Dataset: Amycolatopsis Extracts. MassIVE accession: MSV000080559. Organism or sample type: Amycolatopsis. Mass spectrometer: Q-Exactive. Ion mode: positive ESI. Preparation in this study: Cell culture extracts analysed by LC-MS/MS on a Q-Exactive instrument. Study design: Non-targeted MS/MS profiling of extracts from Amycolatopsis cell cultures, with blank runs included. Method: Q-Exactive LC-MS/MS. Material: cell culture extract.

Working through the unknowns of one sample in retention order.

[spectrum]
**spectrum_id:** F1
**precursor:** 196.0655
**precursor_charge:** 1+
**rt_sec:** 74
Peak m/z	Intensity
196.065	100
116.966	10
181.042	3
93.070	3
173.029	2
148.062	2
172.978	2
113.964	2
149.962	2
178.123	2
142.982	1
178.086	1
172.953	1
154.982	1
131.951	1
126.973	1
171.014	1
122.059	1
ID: Precursor loses CH4S to 148.062. Fragments with one fitting formula: 93.070 C7H9+.

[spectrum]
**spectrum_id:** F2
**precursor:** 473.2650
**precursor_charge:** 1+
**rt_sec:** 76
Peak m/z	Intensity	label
132.066	100	C5H10NO3+
342.208	32	C21H28NO3+
473.264	19	C26H37N2O6+ precursor
313.180	7	C20H25O3+
211.113	6	C15H15O+
289.004	5
243.137	5	C16H19O2+
161.866	5
96.045	5	C5H6NO+
ID: Tentative composition C26H37N2O6+. Estimated probability 0.52.
Candidates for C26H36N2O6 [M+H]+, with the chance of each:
  46% Macrotermycin B, CC1C=CC=CC2C=CC3C=CC(OC4OCC(O)C(O)C4N)C4(C)OC(CC(=O)NC1)C2C34
  54% other

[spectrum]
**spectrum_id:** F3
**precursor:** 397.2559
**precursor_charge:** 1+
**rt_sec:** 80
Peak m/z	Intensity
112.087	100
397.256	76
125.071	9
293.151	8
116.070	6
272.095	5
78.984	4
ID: Fragments with one fitting formula: 116.070 C5H10NO2+.
